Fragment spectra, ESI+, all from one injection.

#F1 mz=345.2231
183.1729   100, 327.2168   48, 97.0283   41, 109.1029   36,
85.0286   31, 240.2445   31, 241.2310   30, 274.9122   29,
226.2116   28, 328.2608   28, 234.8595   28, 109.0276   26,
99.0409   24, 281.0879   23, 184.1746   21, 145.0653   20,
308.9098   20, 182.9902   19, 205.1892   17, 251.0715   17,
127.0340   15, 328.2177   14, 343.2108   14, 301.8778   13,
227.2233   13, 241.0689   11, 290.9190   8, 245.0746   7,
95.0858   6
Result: Neutral losses: C6H10O5 to 183.1729. Fragments with one fitting formula: 109.1029 C8H13+. Eluted at 288 s.

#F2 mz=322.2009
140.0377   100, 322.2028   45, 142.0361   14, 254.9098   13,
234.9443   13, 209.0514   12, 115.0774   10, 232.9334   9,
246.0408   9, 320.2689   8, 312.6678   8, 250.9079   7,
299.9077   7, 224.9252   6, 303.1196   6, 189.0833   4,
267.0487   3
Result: Ion formula probably C15H32NO4S+. This scan alone may not settle the call. Estimated probability 0.73. Eluted at 295 s.
Peak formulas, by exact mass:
- 322.2028 = C15H32NO4S+ precursor
- 140.0377 = C3H10NO3S+
Possible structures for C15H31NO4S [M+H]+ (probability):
- 2-[dodecanoyl(methyl)amino]ethanesulfonic acid, CCCCCCCCCCCC(=O)N(C)CCS(=O)(=O)O 47%
- not listed 53%

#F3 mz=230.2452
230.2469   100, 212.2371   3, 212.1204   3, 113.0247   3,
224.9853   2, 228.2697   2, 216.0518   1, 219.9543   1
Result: The ion is C14H32NO+. This scan alone may not settle the call. Eluted at 296 s.

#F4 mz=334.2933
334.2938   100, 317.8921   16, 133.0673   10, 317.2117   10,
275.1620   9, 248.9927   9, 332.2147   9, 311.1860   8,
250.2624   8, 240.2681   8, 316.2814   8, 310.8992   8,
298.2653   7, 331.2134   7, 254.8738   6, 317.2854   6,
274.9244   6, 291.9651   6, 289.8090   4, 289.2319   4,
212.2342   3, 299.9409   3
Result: Ion formula probably C18H40NO4+. This scan alone may not settle the call. Eluted at 297 s.

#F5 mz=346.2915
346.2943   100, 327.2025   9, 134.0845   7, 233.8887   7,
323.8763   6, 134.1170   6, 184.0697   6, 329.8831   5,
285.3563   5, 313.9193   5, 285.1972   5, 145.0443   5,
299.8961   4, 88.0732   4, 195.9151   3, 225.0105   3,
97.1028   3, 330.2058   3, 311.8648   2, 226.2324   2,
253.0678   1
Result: Fragments with one fitting formula: 134.1170 C6H16NO2+, 97.1028 C7H13+. Eluted at 298 s.

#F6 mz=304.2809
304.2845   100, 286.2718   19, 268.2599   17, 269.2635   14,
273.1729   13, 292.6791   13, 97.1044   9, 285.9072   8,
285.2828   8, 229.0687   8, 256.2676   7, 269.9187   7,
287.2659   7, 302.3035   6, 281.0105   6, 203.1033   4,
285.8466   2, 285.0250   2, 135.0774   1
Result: Neutral losses: H2O to 286.2718, 2 H2O to 268.2599. Eluted at 300 s.

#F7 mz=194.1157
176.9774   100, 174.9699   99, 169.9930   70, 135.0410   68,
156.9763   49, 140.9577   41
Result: Reads as inorganic or metal-containing ion. This scan alone may not settle the call. Estimated probability 0.78. Eluted at 301 s.

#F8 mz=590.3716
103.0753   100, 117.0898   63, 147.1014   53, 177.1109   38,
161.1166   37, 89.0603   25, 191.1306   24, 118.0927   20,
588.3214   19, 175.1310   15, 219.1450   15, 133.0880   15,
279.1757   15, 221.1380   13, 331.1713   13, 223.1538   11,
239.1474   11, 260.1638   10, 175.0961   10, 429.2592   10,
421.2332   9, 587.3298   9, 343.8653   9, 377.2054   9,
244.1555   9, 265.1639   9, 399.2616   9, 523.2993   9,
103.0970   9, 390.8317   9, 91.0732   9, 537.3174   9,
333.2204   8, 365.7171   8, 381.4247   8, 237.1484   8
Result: Fragments with one fitting formula: 103.0970 C3H11N4+, 89.0603 C4H9O2+. Often a marker: 89.0603 (polyethylene glycol unit); isomers are possible. Tentative formulas, best first: C33H52NO8+ 0.10. Eluted at 305 s.

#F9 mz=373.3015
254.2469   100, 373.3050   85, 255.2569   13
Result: C20H41N2O4+; most likely C20H40N2O4 as [M+H]+. No structure assigned. Likely class: Carboxylic acids and derivatives. Estimated probability 0.80. Eluted at 309 s.
Peak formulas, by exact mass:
- 373.3050 = C20H41N2O4+ precursor
- 254.2469 = C16H32NO+
Possible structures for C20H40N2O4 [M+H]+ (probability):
- CCCCCCCCCCCCCC(=O)NCCN(CCO)CC(=O)O 41%
- CCCCCCCCCCCC(=O)N(CC)CCN(CCO)CC(=O)O 10%
- CCCCCCCCCCCCCC(=O)NCCN(CC(=O)O)C(C)O 4%
- not listed 45%

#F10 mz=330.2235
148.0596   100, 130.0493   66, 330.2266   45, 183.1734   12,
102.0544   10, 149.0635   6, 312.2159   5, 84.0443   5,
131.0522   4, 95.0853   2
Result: Ion formula probably C17H32NO5+. Estimated probability 0.80. Eluted at 313 s.
Peak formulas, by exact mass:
- 330.2266 = C17H32NO5+ precursor
- 312.2159 = C17H30NO4+
- 183.1734 = C12H23O+
- 148.0596 = C5H10NO4+
- 130.0493 = C5H8NO3+
- 102.0544 = C4H8NO2+
- 84.0443 = C4H6NO+

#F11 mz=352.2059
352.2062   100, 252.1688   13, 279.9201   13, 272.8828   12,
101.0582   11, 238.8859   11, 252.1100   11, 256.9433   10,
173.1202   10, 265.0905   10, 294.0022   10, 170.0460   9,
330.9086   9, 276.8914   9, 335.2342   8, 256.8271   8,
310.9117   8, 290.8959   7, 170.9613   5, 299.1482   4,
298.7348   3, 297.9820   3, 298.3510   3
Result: Ion formula probably C17H31NNaO5+. Another ion of the same compound would help confirm this. Eluted at 315 s.

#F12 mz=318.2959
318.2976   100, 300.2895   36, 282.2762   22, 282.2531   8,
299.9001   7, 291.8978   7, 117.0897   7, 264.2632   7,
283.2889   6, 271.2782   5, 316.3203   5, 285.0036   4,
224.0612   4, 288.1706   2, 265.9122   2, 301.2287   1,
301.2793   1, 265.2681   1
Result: Neutral losses: 2 H2O to 282.2762, 3 H2O to 264.2632. Eluted at 317 s.

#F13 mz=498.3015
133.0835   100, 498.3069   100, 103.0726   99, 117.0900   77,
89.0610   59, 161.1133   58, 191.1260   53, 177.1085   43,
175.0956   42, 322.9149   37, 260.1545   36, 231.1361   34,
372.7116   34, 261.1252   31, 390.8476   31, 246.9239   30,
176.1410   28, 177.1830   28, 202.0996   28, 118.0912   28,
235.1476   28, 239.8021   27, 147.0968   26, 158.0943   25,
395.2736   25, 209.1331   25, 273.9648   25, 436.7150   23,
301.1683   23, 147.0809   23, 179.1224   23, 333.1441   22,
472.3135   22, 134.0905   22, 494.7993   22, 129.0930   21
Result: C21H44N3O10+; most likely C21H43N3O10 as [M+H]+. No structure assigned. This scan alone may not settle the call. Estimated probability 0.71. Eluted at 323 s.
Peak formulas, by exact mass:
- 498.3069 = C21H44N3O10+ precursor
- 395.2736 = C18H39N2O7+
- 235.1476 = C18H19+
- 209.1331 = C16H17+
- 175.0956 = C8H15O4+
- 147.0809 = C10H11O+
- 129.0930 = C7H13O2+
- 117.0900 = C6H13O2+
- 89.0610 = C4H9O2+
Possible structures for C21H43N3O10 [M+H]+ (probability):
- COCCOCCOCCOCCOCCOCCOCCOCCOCCOCCN=[N+]=[N-] 25%
- not listed 75%

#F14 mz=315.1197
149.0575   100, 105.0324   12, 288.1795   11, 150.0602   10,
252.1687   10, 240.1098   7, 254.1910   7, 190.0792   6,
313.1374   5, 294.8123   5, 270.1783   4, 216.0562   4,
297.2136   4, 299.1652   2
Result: Ion formula probably C18H19O5+. This scan alone may not settle the call. Some main peaks are unassigned, so the spectrum may be mixed. Eluted at 325 s.

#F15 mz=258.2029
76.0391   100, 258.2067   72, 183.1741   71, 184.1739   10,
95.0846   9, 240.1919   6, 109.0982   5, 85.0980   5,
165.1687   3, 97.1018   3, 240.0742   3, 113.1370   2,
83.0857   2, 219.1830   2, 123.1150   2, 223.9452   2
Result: C14H28NO3+; most likely C14H27NO3 as [M+H]+. No structure assigned. Estimated probability 0.76. Eluted at 326 s.
Peak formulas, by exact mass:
- 258.2067 = C14H28NO3+ precursor
- 183.1741 = C12H23O+
- 95.0846 = C7H11+
- 76.0391 = C2H6NO2+
Possible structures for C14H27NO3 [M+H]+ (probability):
- N-Lauroylglycine, CCCCCCCCCCCC(=O)NCC(=O)O 24%
- not listed 76%

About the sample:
Species: Homo sapiens
Acquired on: maXis
Run details: method: C18 reverse phase, ESI positive, maXis; clinical group: healthy; material: facial skin swab; extract: ethanol-water 1:1
Data set: Shiseido skin samples
Tags: skin, beauty products
